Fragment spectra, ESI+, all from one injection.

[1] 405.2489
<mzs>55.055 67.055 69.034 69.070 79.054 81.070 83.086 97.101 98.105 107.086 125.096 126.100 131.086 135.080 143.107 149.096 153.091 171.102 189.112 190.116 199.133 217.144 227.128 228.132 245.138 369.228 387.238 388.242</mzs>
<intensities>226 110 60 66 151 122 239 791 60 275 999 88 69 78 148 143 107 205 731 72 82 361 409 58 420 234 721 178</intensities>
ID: Ion formula probably C20H37O8+. Elutes at 179 s.

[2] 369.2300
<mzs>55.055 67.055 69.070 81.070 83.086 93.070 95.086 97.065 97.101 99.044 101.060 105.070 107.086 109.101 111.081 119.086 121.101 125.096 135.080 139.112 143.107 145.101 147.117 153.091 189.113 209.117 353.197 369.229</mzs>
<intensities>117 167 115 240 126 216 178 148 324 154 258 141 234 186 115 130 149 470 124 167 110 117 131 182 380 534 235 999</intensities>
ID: Small ions: 109.101 C8H13+, 107.086 C8H11+, 101.060 C5H9O2+, 97.101 C7H13+, 95.086 C7H11+, 93.070 C7H9+, 81.070 C6H9+, 67.055 C5H7+. Elutes at 180 s.

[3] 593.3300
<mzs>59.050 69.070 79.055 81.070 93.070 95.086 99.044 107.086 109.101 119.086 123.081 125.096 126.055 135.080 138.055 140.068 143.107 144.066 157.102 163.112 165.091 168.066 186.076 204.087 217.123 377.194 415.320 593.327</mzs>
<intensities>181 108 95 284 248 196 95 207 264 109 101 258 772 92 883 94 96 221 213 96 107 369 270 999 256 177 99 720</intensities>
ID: Small ions: 168.066 C8H10NO3+, 157.102 C12H13+, 144.066 C6H10NO3+, 109.101 C8H13+, 107.086 C8H11+, 95.086 C7H11+, 93.070 C7H9+, 81.070 C6H9+. Elutes at 180 s.

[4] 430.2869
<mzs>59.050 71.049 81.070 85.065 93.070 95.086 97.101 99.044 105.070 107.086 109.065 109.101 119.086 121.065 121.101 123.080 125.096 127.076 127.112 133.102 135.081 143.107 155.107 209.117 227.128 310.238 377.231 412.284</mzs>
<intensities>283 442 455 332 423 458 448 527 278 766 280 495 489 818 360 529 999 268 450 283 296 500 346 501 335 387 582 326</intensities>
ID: Small ions: 119.086 C9H11+, 109.101 C8H13+, 107.086 C8H11+, 97.101 C7H13+, 95.086 C7H11+, 93.070 C7H9+, 81.070 C6H9+, 71.049 C4H7O+. Elutes at 180 s.

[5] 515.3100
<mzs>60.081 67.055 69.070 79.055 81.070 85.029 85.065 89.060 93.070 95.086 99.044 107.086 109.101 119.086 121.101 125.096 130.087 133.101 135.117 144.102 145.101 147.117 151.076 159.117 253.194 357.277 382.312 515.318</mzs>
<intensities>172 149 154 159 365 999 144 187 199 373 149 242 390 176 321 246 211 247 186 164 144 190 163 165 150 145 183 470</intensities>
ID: Small ions: 133.101 C10H13+, 121.101 C9H13+, 109.101 C8H13+, 107.086 C8H11+, 95.086 C7H11+, 93.070 C7H9+, 85.029 C4H5O2+, 81.070 C6H9+. Elutes at 180 s.

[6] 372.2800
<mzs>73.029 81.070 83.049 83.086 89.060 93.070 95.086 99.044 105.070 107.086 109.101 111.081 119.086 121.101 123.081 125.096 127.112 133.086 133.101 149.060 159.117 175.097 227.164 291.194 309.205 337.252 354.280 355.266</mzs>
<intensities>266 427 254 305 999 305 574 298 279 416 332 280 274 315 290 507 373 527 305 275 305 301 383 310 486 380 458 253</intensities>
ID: Small ions: 121.101 C9H13+, 109.101 C8H13+, 107.086 C8H11+, 95.086 C7H11+, 93.070 C7H9+, 89.060 C4H9O2+, 83.086 C6H11+, 81.070 C6H9+. Elutes at 181 s.

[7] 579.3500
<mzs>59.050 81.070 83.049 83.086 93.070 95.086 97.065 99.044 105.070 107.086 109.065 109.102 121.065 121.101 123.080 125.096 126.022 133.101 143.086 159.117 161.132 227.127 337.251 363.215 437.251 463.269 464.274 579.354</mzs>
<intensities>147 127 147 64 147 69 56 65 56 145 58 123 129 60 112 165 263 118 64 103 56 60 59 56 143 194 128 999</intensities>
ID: Small ions: 159.117 C12H15+, 133.101 C10H13+, 109.102 C8H13+, 107.086 C8H11+, 95.086 C7H11+, 93.070 C7H9+, 81.070 C6H9+, 59.050 C3H7O+. Elutes at 182 s.

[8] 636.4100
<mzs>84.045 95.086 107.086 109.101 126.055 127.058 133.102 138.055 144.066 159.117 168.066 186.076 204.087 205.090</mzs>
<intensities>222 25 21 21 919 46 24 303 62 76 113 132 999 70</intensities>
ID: Ranked ion formulas (unconfirmed): C35H58NO9+ (score 0.52, explains 94%). Small ions: 159.117 C12H15+, 144.066 C6H10NO3+, 84.045 C4H6NO+. Elutes at 182 s.

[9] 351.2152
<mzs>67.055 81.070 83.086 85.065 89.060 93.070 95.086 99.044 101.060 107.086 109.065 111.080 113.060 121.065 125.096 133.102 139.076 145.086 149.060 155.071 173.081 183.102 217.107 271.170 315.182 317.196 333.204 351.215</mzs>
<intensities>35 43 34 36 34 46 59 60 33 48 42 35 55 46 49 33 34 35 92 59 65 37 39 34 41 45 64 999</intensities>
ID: Ion formula probably C20H31O5+. A better scan would help confirm this. Confidence 0.82. Elutes at 182 s.

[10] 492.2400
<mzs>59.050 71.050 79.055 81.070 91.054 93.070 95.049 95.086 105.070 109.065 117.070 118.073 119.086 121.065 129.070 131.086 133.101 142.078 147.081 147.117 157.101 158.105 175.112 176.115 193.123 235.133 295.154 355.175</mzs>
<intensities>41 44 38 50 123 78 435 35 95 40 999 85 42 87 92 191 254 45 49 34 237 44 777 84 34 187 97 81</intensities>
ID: Small ions: 157.101 C12H13+, 133.101 C10H13+, 131.086 C10H11+, 129.070 C10H9+, 117.070 C9H9+, 105.070 C8H9+, 93.070 C7H9+, 91.054 C7H7+. Elutes at 183 s.

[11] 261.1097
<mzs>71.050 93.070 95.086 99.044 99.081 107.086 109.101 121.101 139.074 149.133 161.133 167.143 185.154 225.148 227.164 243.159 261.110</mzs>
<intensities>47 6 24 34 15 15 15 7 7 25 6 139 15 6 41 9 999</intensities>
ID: The ion is C13H18NaO4+. Another ion of the same compound would help confirm this. Elutes at 183 s.

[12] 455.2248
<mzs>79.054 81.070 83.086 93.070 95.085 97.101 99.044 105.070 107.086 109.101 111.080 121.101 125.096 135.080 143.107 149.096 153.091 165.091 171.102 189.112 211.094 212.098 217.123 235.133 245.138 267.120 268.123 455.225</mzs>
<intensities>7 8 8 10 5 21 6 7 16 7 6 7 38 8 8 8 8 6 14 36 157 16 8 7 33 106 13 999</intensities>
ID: Ion formula probably C21H36NaO9+. Elutes at 184 s.

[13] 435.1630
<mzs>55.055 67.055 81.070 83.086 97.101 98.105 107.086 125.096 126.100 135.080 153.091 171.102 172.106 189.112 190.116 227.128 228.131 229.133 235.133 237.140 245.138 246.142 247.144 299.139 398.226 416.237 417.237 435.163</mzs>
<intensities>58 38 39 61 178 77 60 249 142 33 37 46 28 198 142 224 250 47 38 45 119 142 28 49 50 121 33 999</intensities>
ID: Ion C20H28NaO9+, likely [M+Na]+ of C20H28O9; structure open. Another ion of the same compound would help confirm this. Confidence 0.75. Elutes at 184 s.

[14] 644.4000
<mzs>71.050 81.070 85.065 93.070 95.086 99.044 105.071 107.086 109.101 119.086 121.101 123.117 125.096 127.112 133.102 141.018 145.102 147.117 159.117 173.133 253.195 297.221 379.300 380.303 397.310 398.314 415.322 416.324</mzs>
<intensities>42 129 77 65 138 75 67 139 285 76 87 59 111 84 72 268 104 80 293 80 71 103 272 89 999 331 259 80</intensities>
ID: Ion C33H58NO11+, likely [M+NH4]+ of C33H54O11; structure open. Confidence 0.91. Elutes at 185 s.

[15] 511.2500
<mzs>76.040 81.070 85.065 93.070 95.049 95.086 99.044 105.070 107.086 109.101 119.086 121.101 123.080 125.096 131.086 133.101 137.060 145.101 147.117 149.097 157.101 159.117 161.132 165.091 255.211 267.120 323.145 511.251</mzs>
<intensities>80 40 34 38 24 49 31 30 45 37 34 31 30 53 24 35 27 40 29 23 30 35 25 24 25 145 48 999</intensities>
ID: Ion formula probably C24H40NaO10+. Another ion of the same compound would help confirm this. Confidence 0.74. Elutes at 185 s.

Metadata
Organism: Homo sapiens
Mass spectrometer: Q Exactive
Run details: extract: ethanol-water (9:1); time: day 6; material: feces; method: C18 reverse phase, positive ESI, Q Exactive
